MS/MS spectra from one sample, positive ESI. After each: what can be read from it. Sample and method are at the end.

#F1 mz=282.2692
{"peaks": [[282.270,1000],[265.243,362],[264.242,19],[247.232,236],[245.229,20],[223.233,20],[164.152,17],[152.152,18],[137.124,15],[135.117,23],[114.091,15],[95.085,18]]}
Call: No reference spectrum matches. No formula scored well. Mass differences fit NH3 to 265.243, H2O + NH3 to 247.232. RT = 21.1 min

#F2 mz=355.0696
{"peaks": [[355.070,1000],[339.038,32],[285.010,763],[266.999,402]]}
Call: Likely siloxane background ion. (p = 0.95). RT = 21.5 min

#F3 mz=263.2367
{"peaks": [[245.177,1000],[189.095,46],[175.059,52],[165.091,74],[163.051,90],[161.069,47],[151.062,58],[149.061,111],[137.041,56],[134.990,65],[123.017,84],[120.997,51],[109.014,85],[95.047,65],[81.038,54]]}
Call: Best ion formula, uncertain: C18H31O+. A better scan would help confirm this. Some main peaks are unassigned, so the spectrum may be mixed. RT = 22.1 min

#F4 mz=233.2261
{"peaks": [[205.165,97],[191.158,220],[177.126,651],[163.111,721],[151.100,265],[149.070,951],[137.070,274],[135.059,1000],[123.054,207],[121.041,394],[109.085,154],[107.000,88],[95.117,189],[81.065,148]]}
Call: Ion formula C17H29+; adduct and structure open. A better scan would help confirm this. Some main peaks are unassigned, so the spectrum may be mixed. RT = 22.1 min

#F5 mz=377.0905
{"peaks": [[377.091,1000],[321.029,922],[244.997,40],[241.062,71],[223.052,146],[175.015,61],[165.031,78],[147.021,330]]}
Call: Likely metal adduct ion. (p = 0.66). RT = 20.5 min

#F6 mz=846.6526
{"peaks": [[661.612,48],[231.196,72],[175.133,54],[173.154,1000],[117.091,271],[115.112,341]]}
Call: Ion C43H92NO14+, likely [M+NH4]+ of C43H88O14; structure open. Likely class: Organooxygen compounds. (p = 0.83). RT = 21.3 min.
Assigned peaks: 115.112: C7H15O+ | 117.091: C6H13O2+ | 173.154: C10H21O2+ | 175.133: C9H19O3+ | 231.196: C13H27O3+
Structure candidates for C43H88O14 [M+NH4]+, most likely first: CCCCOCC(C)OCC(C)OCC(C)OCC(C)OCC(C)OCC(C)OCC(C)OCC(C)OCC(C)OCC(C)OCC(C)OCC(C)OCC(C)O (in silico), p=0.17 | CCCCOC(C)COC(C)COC(C)COC(C)COC(C)COC(C)COC(C)COC(C)COC(C)COC(C)COC(C)COC(C)COC(C)CO, p=0.09 | not listed, p=0.74

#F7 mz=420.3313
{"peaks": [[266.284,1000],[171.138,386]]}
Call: Best ion formula, uncertain: C22H46NO6+. (p = 0.65). RT = 21.6 min.
Assigned peaks: 171.138: C10H19O2+ | 266.284: C18H36N+

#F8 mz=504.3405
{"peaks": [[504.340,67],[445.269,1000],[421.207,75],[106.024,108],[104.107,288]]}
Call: Tentatively the lipid LPC O-16:0 (C24H52NO6P, [M+Na]+). (p = 0.62). RT = 21.4 min.
Assigned peaks: 104.107: C5H14NO+ | 445.269: C21H43NaO6P+ (C3H9N lost) | 504.340: C24H52NNaO6P+ precursor

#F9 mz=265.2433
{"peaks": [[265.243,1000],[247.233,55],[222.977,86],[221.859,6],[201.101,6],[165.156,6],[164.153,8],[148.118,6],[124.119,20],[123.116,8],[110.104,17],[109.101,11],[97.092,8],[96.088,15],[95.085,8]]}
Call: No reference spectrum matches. No formula scored well. Mass differences fit H2O to 247.233. RT = 21.2 min

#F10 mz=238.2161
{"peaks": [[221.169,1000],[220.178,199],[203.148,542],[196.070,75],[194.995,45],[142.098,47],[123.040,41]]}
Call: Ion formula C15H28NO+; adduct and structure open. A better scan would help confirm this. Some main peaks are unassigned, so the spectrum may be mixed. RT = 21.4 min

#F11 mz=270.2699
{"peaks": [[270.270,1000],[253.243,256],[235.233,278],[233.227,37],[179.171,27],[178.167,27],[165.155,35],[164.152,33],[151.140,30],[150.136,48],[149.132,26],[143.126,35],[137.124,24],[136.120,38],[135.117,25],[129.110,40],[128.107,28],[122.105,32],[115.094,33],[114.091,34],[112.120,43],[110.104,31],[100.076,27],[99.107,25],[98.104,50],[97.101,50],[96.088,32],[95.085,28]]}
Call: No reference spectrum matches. No formula scored well. Mass differences fit NH3 to 253.243, H2O + NH3 to 235.233. RT = 22.1 min

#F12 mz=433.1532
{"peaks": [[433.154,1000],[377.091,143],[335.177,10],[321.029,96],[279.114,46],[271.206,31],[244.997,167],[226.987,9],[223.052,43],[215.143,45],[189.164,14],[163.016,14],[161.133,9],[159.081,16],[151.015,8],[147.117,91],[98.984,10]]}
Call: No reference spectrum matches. Ranked ion formulas (unconfirmed): C24H27NaO4P+ (100% of fragment height). Mass differences fit C4H8 to 377.091. Fragments with one fitting formula: 161.133 C12H17+, 147.117 C11H15+. RT = 20.4 min

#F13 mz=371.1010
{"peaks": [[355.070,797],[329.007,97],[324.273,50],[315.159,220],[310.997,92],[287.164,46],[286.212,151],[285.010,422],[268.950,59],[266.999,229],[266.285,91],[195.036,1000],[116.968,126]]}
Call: Likely siloxane background ion. (p = 0.95). RT = 20.2 min

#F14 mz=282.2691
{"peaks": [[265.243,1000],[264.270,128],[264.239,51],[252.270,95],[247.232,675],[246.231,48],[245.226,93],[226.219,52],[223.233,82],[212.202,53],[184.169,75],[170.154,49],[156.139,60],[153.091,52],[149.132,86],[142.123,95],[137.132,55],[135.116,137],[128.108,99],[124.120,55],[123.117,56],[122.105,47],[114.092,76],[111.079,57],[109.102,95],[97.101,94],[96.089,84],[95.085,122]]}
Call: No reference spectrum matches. No formula scored well. Mass differences fit NH3 to 265.243, H2O + NH3 to 247.232. RT = 22.2 min

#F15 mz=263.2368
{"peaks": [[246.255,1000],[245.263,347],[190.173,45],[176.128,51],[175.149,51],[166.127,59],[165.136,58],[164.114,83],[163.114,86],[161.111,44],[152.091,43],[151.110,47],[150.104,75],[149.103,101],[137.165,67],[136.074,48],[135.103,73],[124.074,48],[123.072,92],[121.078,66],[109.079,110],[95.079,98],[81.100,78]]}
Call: Best ion formula, uncertain: C18H31O+. A better scan would help confirm this. Some main peaks are unassigned, so the spectrum may be mixed. RT = 22.1 min

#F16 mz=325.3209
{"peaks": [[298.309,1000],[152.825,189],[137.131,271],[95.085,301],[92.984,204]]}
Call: Best ion formula, uncertain: C20H41N2O+. (p = 0.88). RT = 21.8 min.
Assigned peaks: 95.085: C7H11+ | 137.131: C10H17+ | 298.309: C19H40NO+ (HCN lost)
Structure candidates for C20H40N2O [M+H]+, most likely first: 4-(4-amino-3-butylcyclohexyl)oxy-2-butylcyclohexan-1-amine, CCCCC1CC(OC2CCC(N)C(CCCC)C2)CCC1N, p=0.12 | not listed, p=0.88

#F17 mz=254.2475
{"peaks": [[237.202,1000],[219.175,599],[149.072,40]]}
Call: Ion formula C16H32NO+; adduct and structure open. A better scan would help confirm this. Some main peaks are unassigned, so the spectrum may be mixed. RT = 22.3 min

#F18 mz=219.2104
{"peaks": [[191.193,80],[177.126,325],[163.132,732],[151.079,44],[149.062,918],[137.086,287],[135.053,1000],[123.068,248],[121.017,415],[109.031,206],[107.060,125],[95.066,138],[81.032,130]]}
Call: Ion formula C16H27+; adduct and structure open. A better scan would help confirm this. Some main peaks are unassigned, so the spectrum may be mixed. RT = 20.4 min

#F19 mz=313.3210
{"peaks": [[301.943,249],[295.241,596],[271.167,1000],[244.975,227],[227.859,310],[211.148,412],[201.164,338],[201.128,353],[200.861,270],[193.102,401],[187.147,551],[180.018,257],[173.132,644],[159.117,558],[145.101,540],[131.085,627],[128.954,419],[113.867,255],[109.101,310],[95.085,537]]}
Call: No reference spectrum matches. No formula scored well. Fragments with one fitting formula: 109.101 C8H13+, 95.085 C7H11+. RT = 22.1 min

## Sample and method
Species: Homo sapiens
Instrument: LTQ Orbitrap Velos
Study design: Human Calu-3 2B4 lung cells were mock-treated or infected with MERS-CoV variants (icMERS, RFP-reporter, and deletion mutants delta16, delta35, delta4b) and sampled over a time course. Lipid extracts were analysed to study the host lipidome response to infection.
Sample metadata: material: Calu-3 2B4 cells; time: 24 hours; method: lipidomics, positive mode; treatment: icMERS-CoV infection
Title: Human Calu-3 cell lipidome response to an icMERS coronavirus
